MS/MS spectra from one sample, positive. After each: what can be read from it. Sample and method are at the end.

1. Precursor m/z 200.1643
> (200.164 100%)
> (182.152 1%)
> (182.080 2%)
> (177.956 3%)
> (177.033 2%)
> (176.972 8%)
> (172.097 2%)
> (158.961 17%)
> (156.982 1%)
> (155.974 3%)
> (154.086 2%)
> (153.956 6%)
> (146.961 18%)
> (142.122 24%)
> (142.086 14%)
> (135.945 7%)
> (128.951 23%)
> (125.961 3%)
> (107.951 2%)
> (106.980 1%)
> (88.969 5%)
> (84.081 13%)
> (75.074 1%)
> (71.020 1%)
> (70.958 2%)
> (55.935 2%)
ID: By mass alone: 142.122 C8H16NO+, 142.086 C7H12NO2+, 84.081 C5H10N+. Often a marker: 84.081 (lysine or pipecolate immonium); isomers are possible. RT 1.3 min.

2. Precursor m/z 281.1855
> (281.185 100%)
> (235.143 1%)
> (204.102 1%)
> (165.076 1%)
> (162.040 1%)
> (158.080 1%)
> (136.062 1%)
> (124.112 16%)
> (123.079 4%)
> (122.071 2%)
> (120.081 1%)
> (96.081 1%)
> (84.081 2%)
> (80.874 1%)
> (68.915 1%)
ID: Tentative composition C15H25N2O3+. RT 1.4 min.

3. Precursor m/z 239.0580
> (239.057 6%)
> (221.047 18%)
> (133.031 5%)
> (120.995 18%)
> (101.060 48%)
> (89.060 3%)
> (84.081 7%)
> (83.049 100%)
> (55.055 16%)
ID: Ion C8H15O6S+, likely [M+H]+ of C8H14O6S; structure open. RT 1.5 min.

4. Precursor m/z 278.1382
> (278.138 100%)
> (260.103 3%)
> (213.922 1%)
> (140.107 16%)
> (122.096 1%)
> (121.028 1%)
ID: Ion C15H20NO4+, likely [M+H]+ of C15H19NO4; structure open. Likely class: Benzene and substituted derivatives. RT 2.4 min.

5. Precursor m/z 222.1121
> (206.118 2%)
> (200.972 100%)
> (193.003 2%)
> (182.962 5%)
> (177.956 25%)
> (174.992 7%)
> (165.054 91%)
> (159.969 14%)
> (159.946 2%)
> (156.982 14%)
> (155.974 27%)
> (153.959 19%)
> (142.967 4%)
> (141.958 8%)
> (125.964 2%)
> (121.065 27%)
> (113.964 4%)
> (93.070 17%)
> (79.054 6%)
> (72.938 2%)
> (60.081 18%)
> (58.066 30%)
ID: Ion C12H16NO3+, likely [M+H]+ of C12H15NO3; structure open. Much of the strong signal is not assigned to this ion. RT 3.7 min.

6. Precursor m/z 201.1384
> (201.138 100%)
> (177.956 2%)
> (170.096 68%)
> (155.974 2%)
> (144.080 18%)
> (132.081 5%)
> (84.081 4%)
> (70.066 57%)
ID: Tentatively 2-(1-methylpyrrolidin-2-yl)-1H-indole, CN1CCCC1c1cc2ccccc2[nH]1 (C13H16N2, [M+H]+). Likely class: Indoles and derivatives. RT 5.3 min.
Structure candidates for C13H16N2 [M+H]+, most likely first: 2-(1-methylpyrrolidin-2-yl)-1H-indole, CN1CCCC1c1cc2ccccc2[nH]1, p=67% | 3-(1-methylpyrrolidin-2-yl)-1H-indole, CN1CCCC1c1c[nH]c2ccccc12, p=9% | 2-methyl-3,4,5,5a-tetrahydro-1H-azepino[3,4-b]indole, CN1CCCC2C(=Nc3ccccc32)C1, p=6% | something else, p=18%

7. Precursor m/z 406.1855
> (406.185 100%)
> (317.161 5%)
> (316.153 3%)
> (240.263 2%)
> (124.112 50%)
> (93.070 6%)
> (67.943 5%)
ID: Tentative composition C21H28NO7+. RT 5.5 min.

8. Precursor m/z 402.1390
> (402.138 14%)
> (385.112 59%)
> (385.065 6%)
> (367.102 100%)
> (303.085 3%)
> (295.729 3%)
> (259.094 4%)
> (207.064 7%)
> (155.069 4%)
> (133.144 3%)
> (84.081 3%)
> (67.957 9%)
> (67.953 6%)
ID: Precursor loses NH3 to 385.112, H2O + NH3 to 367.102. RT 5.6 min.

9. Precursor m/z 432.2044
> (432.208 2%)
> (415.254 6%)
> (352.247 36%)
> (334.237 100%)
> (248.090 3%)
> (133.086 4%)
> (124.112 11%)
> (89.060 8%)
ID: Tentative composition C20H34NO7S+. RT 6.1 min.

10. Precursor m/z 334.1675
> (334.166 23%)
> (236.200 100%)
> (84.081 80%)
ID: Tentative formulas, best first: C15H28NO5S+ (89% of fragment height). If right, neutral C15H27NO5S, [M+H]+. By mass alone: 84.081 C5H10N+. Often a marker: 84.081 (lysine or pipecolate immonium); isomers are possible. RT 6.2 min.

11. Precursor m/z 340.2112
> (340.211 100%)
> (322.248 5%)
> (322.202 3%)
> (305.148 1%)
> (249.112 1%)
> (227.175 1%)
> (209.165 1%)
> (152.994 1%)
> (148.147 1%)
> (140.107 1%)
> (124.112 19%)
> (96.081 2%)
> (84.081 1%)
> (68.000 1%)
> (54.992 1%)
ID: Tentative composition C18H30NO5+. RT 6.3 min.

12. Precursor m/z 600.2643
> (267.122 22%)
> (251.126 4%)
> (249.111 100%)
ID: [M+NH4]+ of C28H38O13; a weak lead is Lyoniresinol 9'-glucoside, COc1cc(C2c3c(cc(OC)c(O)c3OC)CC(CO)C2COC2OC(CO)C(O)C(O)C2O)cc(OC)c1O or something close to it. Likely class: Lignan glycosides. RT 6.4 min.
Structure candidates for C28H38O13 [M+NH4]+, most likely first: Lyoniresinol 9'-glucoside, COc1cc(C2c3c(cc(OC)c(O)c3OC)CC(CO)C2COC2OC(CO)C(O)C(O)C2O)cc(OC)c1O, p=56% | Lyoniresinol 9-glucoside, COc1cc(C2c3c(cc(OC)c(O)c3OC)CC(COC3OC(CO)C(O)C(O)C3O)C2CO)cc(OC)c1O, p=17% | something else, p=27%

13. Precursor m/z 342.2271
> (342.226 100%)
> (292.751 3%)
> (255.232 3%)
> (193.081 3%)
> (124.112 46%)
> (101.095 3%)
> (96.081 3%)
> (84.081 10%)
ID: Tentative formulas, best first: C18H32NO5+ (72% of fragment height). If right, neutral C18H31NO5, [M+H]+. By mass alone: 124.112 C8H14N+, 96.081 C6H10N+, 84.081 C5H10N+. Often a marker: 84.081 (lysine or pipecolate immonium); isomers are possible. RT 6.5 min.

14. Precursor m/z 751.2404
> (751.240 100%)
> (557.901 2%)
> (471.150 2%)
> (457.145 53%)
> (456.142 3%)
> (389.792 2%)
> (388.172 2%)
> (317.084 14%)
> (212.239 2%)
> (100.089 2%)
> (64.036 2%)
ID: Ion C33H44NaO18+, likely [M+Na]+ of C33H44O18; structure open. RT 6.6 min.
Structure candidates for C33H44O18 [M+Na]+, most likely first: COc1cc(C(=O)C2COC(c3cc(OC)c(OC4OC(CO)C(O)C(O)C4OC4OCC(O)(CO)C4O)c(OC)c3)C2CO)cc(OC)c1O, p=22% | something else, p=78%

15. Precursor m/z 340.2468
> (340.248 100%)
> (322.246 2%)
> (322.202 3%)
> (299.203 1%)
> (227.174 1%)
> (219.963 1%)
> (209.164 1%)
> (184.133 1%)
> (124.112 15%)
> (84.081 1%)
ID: Tentative formulas, best first: C19H34NO4+ (47% of fragment height). By mass alone: 124.112 C8H14N+, 84.081 C5H10N+. RT 6.7 min.

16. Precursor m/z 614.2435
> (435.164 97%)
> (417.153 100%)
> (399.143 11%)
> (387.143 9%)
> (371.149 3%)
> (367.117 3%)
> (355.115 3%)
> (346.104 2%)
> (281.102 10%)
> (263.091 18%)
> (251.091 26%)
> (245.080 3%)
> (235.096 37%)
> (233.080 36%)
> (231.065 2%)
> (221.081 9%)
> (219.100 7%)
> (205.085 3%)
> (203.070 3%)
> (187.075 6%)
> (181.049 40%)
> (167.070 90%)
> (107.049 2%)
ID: [M+NH4]+ of C28H36O14; a weak lead is COc1cc(C(=O)C2COC(c3cc(OC)c(OC4OC(CO)C(O)C(O)C4O)c(OC)c3)C2CO)cc(OC)c1O or something close to it. Likely class: Lignan glycosides. RT 6.7 min.

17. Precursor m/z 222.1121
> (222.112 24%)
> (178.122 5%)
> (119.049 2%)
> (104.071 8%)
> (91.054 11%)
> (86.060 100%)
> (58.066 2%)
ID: [M+H]+ of C12H15NO3, probably 4-[(2-phenylacetyl)amino]butanoic acid, O=C(O)CCCNC(=O)Cc1ccccc1. Likely class: Carboxylic acids and derivatives. RT 6.7 min.
Structure candidates for C12H15NO3 [M+H]+, most likely first: 4-[(2-phenylacetyl)amino]butanoic acid, O=C(O)CCCNC(=O)Cc1ccccc1, p=73% | something else, p=27%

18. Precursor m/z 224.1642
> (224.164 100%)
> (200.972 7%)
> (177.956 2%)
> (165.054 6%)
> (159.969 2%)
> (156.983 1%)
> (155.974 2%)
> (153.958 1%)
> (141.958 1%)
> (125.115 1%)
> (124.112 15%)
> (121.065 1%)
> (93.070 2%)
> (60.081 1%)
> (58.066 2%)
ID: Composition C13H22NO2+; not identified further. RT 6.9 min.

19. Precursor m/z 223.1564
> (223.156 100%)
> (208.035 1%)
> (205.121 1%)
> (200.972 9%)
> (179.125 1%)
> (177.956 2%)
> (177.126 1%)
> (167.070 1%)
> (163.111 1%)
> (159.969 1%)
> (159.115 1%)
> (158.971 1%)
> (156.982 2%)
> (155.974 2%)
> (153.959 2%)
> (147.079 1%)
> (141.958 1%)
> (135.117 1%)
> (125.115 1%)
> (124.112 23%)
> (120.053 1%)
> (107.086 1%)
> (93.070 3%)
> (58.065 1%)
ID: By mass alone: 163.111 C11H15O+, 124.112 C8H14N+. RT 6.9 min.

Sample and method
Organism or sample type: Solanum argenteum
Mass spectrometer: Q Exactive Plus
Preparation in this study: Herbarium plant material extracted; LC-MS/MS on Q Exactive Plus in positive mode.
Material: herbarium plant specimen
Method: positive mode, Q Exactive Plus
Title: RFA Herbarium Solanum samples 2018
Tags: Solanum, Herbarium
Accession: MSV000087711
